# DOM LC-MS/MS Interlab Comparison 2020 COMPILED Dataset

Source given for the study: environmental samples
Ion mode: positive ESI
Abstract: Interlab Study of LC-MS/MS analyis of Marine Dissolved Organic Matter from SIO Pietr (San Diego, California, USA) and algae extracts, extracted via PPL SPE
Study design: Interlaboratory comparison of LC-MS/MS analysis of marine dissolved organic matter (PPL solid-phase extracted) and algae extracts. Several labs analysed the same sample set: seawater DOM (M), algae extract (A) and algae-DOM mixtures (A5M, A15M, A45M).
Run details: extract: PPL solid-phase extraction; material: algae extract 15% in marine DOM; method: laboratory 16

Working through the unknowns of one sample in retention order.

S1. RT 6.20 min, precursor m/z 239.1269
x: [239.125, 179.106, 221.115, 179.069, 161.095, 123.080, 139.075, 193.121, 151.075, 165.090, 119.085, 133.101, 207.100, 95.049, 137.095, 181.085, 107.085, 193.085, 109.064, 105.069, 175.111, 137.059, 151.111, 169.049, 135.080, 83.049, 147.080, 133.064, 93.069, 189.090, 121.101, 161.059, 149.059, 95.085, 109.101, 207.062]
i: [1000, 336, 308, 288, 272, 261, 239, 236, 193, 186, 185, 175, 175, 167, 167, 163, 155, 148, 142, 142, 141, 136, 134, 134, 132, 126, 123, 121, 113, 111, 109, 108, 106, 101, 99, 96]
Losses from the precursor: H2O to 221.115, CH4O to 207.100, CH2O2 to 193.121, C2H4O2 to 179.106. Fragments with one fitting formula: 133.101 C10H13+, 121.101 C9H13+, 119.085 C9H11+, 109.101 C8H13+, 107.085 C8H11+, 105.069 C8H9+, 95.085 C7H11+, 93.069 C7H9+.

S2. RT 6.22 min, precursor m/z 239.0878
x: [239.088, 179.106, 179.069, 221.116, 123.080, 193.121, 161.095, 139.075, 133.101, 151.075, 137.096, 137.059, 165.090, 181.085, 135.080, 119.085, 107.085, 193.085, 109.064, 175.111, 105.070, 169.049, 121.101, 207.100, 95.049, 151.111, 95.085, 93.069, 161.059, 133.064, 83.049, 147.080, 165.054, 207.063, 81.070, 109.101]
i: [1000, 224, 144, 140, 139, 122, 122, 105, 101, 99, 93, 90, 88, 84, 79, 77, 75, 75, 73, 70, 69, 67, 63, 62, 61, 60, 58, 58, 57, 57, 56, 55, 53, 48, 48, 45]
ion: ["C10H16NaO5+ precursor", null, "C10H11O3+ loss of H5NaO2", null, "C8H11O+", null, null, "C8H11O2+", null, "C9H11O2+ loss of CH5NaO3", "C9H13O+", "C8H9O2+", "C10H13O2+ loss of H3NaO3", "C10H13O3+ loss of H3NaO2", "C9H11O+", "C9H11+", "C8H11+", null, "C7H9O+", null, "C8H9+", "C8H9O4+ loss of C2H7NaO", "C9H13+", null, "C6H7O+", null, "C7H11+", "C7H9+", "C10H9O2+ loss of H7NaO3", "C9H9O+", "C5H7O+", "C10H11O+ loss of H5NaO4", "C9H9O3+ loss of CH7NaO2", "C9H12NaO4+ loss of CH4O", "C6H9+", "C8H13+"]
Ion formula C10H16NaO5+; adduct and structure open. Another ion of the same compound would help confirm this. (p = 0.93)

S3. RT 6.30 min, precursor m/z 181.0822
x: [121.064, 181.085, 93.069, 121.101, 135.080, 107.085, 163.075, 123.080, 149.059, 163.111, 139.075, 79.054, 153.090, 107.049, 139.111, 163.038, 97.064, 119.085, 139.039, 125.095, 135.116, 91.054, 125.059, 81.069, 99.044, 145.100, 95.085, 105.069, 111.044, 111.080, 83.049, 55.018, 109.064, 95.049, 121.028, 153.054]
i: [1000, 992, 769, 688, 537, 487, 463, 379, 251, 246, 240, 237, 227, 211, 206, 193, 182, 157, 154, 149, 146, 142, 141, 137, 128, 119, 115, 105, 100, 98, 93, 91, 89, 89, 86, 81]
Fragments with one fitting formula: 111.080 C7H11O+, 109.064 C7H9O+, 95.085 C7H11+, 81.069 C6H9+, 55.018 C3H3O+.

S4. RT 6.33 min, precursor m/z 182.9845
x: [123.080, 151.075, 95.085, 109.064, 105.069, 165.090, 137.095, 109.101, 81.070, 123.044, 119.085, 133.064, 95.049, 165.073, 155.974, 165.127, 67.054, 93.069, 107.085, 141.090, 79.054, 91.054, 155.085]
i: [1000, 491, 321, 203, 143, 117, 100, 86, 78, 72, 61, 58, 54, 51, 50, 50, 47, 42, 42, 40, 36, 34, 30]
Probably not a sample metabolite as such: iron adduct ion, FeC5H7N2O2+. This scan alone may not settle the call. (p = 0.91)

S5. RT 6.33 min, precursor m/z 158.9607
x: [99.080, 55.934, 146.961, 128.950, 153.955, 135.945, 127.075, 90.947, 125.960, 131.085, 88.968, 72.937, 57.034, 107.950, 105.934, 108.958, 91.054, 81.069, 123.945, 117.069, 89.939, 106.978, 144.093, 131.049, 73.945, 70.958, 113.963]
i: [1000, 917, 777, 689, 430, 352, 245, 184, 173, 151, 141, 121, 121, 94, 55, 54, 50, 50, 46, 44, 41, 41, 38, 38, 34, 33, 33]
Reads as inorganic or metal-containing ion. (p = 0.80)

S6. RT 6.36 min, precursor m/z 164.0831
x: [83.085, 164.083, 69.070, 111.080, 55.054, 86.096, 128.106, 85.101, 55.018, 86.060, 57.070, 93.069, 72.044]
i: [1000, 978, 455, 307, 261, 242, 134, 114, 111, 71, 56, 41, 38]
Losses from the precursor: HCl to 128.106. Fragments with one fitting formula: 86.096 C5H12N+, 86.060 C4H8NO+, 85.101 C6H13+, 83.085 C6H11+, 69.070 C5H9+, 57.070 C4H9+, 55.054 C4H7+, 55.018 C3H3O+. Often a marker: 86.096 (leucine or isoleucine immonium); isomers are possible.

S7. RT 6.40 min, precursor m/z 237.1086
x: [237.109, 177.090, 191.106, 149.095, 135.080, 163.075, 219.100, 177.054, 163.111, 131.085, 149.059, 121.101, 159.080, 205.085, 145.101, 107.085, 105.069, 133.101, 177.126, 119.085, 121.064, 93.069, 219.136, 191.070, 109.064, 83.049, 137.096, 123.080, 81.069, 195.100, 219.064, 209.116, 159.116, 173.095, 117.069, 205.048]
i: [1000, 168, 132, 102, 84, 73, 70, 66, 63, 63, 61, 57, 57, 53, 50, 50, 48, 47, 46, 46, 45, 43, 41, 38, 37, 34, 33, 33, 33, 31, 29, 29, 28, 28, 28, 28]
ion: ["C11H18NaO4+ precursor", "C11H13O2+ loss of H5NaO2", null, "C10H13O+ loss of CH5NaO3", "C9H11O+", "C10H11O2+ loss of CH7NaO2", null, null, "C11H15O+ loss of H3NaO3", "C10H11+", "C9H9O2+ loss of C2H9NaO2", "C9H13+", "C11H11O+ loss of H7NaO3", null, "C11H13+ loss of H5NaO4", "C8H11+", "C8H9+", "C10H13+", null, "C9H11+", "C8H9O+", "C7H9+", null, null, "C7H9O+", "C5H7O+", "C9H13O+", "C8H11O+", "C6H9+", "C11H15O3+ loss of H3NaO", null, null, null, null, "C9H9+", null]
Tentative composition C11H18NaO4+. (p = 0.55)

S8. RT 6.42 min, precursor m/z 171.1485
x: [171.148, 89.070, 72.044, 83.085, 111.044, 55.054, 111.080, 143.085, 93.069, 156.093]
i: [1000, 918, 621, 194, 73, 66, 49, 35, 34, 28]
ion: ["C9H19N2O+ precursor", "C3H9N2O+ loss of C6H10", "C3H6NO+ loss of C6H13N", "C6H11+ loss of C3H8N2O", null, "C4H7+", "C7H11O+ loss of C2H8N2", null, null, null]
[M+H]+ of C9H18N2O; a weak lead is 3-Cyclohexyl-1,1-dimethylurea, CN(C)C(=O)NC1CCCCC1 or something close to it. (p = 0.57).
Ranked candidates for C9H18N2O [M+H]+: 3-Cyclohexyl-1,1-dimethylurea, CN(C)C(=O)NC1CCCCC1 33%; none of these 67%

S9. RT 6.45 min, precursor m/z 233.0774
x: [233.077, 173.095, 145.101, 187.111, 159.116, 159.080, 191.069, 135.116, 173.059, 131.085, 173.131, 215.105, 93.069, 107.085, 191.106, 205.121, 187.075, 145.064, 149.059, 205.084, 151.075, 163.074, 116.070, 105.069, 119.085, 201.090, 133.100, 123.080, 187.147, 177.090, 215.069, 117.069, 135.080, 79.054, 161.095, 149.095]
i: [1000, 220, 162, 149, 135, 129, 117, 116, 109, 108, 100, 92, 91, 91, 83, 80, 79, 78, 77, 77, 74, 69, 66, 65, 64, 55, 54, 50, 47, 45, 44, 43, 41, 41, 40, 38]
ion: ["C11H14NaO4+ precursor", null, null, null, null, "C11H11O+ loss of H3NaO3", "C11H11O3+ loss of H3NaO", null, "C11H9O2+ loss of H5NaO2", "C10H11+", null, null, "C7H9+", "C8H11+", null, null, null, "C10H9O+ loss of CH5NaO3", "C9H9O2+ loss of C2H5NaO2", null, "C9H11O2+ loss of C2H3NaO2", "C10H11O2+ loss of CH3NaO2", null, "C8H9+", "C9H11+", null, null, "C8H11O+", null, null, null, "C9H9+", "C9H11O+ loss of C2H3NaO3", "C6H7+", null, "C10H13O+ loss of CHNaO3"]
Ion C11H14NaO4+, likely [M+Na]+ of C11H14O4; structure open. (p = 0.78)

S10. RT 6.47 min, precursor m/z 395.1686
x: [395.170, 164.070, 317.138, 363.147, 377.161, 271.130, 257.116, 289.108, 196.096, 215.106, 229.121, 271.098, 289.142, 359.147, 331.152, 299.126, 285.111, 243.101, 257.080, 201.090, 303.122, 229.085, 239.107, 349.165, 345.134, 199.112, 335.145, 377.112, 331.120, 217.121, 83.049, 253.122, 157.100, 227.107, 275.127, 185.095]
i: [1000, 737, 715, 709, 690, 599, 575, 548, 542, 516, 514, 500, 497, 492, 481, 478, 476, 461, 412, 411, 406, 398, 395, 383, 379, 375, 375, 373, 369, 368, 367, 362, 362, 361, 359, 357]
ion: ["C20H27O8+ precursor", null, "C18H21O5+ loss of C2H6O3", null, null, null, "C16H17O3+", null, null, "C14H15O2+", "C15H17O2+", null, "C17H21O4+", "C20H23O6+ loss of 2 H2O", "C19H23O5+ loss of CH2O2 + H2O", "C18H19O4+ loss of C2H8O4", "C17H17O4+", "C15H15O3+", null, "C13H13O2+", "C17H19O5+ loss of C3H8O3", "C14H13O3+", null, "C19H25O6+ loss of CH2O2", "C19H21O6+ loss of CH6O2", "C14H15O+", null, null, null, "C14H17O2+", "C5H7O+", "C17H17O2+", "C12H13+", "C15H15O2+", "C16H19O4+", "C13H13O+"]
Ion C20H27O8+, likely [M+H]+ of C20H26O8; structure open. (p = 0.94)

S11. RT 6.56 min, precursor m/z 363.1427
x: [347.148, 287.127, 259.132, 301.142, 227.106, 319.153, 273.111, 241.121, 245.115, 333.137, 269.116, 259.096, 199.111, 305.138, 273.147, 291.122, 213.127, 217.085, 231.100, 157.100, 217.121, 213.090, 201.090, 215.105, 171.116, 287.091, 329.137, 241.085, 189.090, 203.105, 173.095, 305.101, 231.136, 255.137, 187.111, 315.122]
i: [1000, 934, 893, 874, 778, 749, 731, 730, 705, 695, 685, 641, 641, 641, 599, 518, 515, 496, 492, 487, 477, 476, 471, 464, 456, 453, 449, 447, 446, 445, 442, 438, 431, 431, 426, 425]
ion: [null, "C17H19O4+ loss of C2H4O3", "C16H19O3+", "C18H21O4+ loss of CH2O3", "C15H15O2+", "C18H23O5+ loss of CO2", "C16H17O4+ loss of C3H6O3", "C16H17O2+", null, null, "C17H17O3+ loss of C2H6O4", "C15H15O4+", "C14H15O+", "C17H21O5+ loss of C2H2O2", "C17H21O3+ loss of C2H2O4", "C16H19O5+ loss of C3H4O2", "C15H17O+", "C13H13O3+", "C14H15O3+", "C12H13+", "C14H17O2+", "C14H13O2+", "C13H13O2+", "C14H15O2+", "C13H15+", "C16H15O5+ loss of C3H8O2", null, "C15H13O3+", "C12H13O2+", "C13H15O2+", "C12H13O+", "C16H17O6+ loss of C3H6O", "C15H19O2+", "C17H19O2+", "C13H15O+", "C18H19O5+ loss of CH4O2"]
Ion formula C19H23O7+; adduct and structure open. (p = 0.98)

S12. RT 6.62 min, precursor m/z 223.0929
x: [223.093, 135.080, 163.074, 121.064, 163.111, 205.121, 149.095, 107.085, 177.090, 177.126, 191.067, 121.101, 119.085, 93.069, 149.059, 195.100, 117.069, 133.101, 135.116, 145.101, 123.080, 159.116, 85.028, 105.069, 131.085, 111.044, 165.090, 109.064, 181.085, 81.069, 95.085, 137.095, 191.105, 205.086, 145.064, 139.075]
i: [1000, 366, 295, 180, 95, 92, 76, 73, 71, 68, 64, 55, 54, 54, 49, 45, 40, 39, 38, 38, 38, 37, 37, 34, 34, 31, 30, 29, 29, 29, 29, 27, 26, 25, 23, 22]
ion: ["C10H16NaO4+ precursor", "C9H11O+ loss of CH5NaO3", "C10H11O2+ loss of H5NaO2", "C8H9O+", null, null, "C10H13O+ loss of H3NaO3", "C8H11+", null, null, "C9H12NaO3+ loss of CH4O", "C9H13+", "C9H11+", "C7H9+", "C9H9O2+ loss of CH7NaO2", null, "C9H9+", null, null, null, "C8H11O+", null, "C4H5O2+", "C8H9+", "C10H11+ loss of H5NaO4", "C6H7O2+", "C10H13O2+ loss of H3NaO2", "C7H9O+", "C10H13O3+ loss of H3NaO", "C6H9+", "C7H11+", "C9H13O+ loss of CH3NaO3", null, null, "C10H9O+ loss of H7NaO3", "C8H11O2+ loss of C2H5NaO2"]
Ion C10H16NaO4+, likely [M+Na]+ of C10H16O4; structure open. (p = 0.87).
Ranked candidates for C10H16O4 [M+Na]+: Camphoric acid, CC1(C(=O)O)CCC(C(=O)O)C1(C)C 10%; none of these 90%

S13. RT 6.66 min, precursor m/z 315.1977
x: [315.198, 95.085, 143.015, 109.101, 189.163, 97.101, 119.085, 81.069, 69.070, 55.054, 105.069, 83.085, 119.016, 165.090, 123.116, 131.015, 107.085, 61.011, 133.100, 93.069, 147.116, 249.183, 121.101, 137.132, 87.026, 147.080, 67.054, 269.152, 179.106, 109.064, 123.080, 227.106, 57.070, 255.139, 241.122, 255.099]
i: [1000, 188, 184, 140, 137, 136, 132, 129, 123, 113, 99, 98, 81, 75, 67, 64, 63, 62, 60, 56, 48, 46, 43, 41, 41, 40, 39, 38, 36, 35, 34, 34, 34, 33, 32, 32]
Fragments with one fitting formula: 137.132 C10H17+, 123.116 C9H15+, 121.101 C9H13+, 109.101 C8H13+, 107.085 C8H11+, 105.069 C8H9+, 97.101 C7H13+, 95.085 C7H11+, 93.069 C7H9+, 83.085 C6H11+, 81.069 C6H9+, 69.070 C5H9+, 67.054 C5H7+, 57.070 C4H9+, 55.054 C4H7+. Candidate ion formulas, none certain: C17H31O3S+ 0.36.

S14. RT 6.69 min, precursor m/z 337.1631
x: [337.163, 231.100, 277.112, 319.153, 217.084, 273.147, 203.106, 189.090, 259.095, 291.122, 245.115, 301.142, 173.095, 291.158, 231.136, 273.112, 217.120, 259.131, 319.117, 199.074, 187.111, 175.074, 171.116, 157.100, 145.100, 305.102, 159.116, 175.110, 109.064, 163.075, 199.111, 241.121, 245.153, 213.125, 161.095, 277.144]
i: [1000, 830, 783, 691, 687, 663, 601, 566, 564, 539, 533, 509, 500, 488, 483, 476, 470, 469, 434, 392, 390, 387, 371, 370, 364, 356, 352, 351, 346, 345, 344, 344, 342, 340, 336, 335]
ion: ["C18H25O6+ precursor", null, null, "C18H23O5+ loss of H2O", null, "C17H21O3+ loss of CH2O2 + H2O", "C13H15O2+", "C12H13O2+", "C15H15O4+ loss of C3H10O2", "C16H19O5+ loss of C2H6O", null, "C18H21O4+ loss of 2 H2O", "C12H13O+", "C17H23O4+ loss of CH2O2", null, "C16H17O4+ loss of C2H8O2", null, "C16H19O3+ loss of C2H6O3", null, null, "C13H15O+", "C11H11O2+", "C13H15+", "C12H13+", "C11H13+", null, "C12H15+", "C12H15O+", "C7H9O+", "C10H11O2+", "C14H15O+", "C16H17O2+ loss of C2H8O4", "C16H21O2+ loss of C2H4O4", null, "C11H13O+", "C16H21O4+ loss of C2H4O2"]
Ion C18H25O6+, likely [M+H]+ of C18H24O6; structure open. (p = 0.92)

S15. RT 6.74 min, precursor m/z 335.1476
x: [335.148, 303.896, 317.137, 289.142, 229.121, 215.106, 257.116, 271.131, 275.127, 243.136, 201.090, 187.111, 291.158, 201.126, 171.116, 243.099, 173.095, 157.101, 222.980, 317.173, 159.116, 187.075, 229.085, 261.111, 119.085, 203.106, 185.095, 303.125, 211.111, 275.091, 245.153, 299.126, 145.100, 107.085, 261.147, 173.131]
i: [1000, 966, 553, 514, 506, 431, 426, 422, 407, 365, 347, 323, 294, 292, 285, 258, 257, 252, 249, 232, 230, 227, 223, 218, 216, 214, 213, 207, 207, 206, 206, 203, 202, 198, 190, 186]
ion: ["C18H23O6+ precursor", null, "C18H21O5+ loss of H2O", "C17H21O4+ loss of CH2O2", "C15H17O2+", "C14H15O2+", "C16H17O3+ loss of C2H6O3", "C17H19O3+ loss of CH2O2 + H2O", "C16H19O4+ loss of C2H4O2", "C16H19O2+ loss of C2H4O4", "C13H13O2+", "C13H15O+", "C17H23O4+ loss of CO2", "C14H17O+", "C13H15+", null, "C12H13O+", "C12H13+", null, null, "C12H15+", "C12H11O2+", "C14H13O3+", "C15H17O4+ loss of C3H6O2", "C9H11+", "C13H15O2+", "C13H13O+", null, "C15H15O+", "C15H15O5+ loss of C3H8O", "C16H21O2+ loss of C2H2O4", "C18H19O4+ loss of 2 H2O", "C11H13+", "C8H11+", "C16H21O3+ loss of C2H2O3", "C13H17+"]
Tentative composition C18H23O6+. (p = 0.82)

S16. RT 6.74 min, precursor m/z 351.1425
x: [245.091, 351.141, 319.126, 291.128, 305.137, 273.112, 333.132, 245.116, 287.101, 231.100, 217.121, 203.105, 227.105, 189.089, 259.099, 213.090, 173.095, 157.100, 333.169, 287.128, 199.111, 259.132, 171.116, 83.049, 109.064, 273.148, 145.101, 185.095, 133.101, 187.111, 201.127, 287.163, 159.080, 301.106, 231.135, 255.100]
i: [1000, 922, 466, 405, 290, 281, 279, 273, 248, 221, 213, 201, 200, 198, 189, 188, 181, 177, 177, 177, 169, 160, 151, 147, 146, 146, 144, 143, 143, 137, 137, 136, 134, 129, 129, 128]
ion: [null, "C18H23O7+ precursor", null, null, "C17H21O5+ loss of CH2O2", "C16H17O4+ loss of C2H6O3", "C18H21O6+ loss of H2O", "C15H17O3+", null, "C14H15O3+", "C14H17O2+", "C13H15O2+", null, null, null, "C14H13O2+", "C12H13O+", "C12H13+", null, "C17H19O4+ loss of CH2O2 + H2O", "C14H15O+", "C16H19O3+ loss of C2H4O4", "C13H15+", "C5H7O+", "C7H9O+", "C17H21O3+ loss of CH2O4", "C11H13+", "C13H13O+", "C10H13+", "C13H15O+", "C14H17O+", null, "C11H11O+", "C17H17O5+ loss of CH6O2", null, null]
Ion C18H23O7+, likely [M+H]+ of C18H22O7; structure open. (p = 0.87)
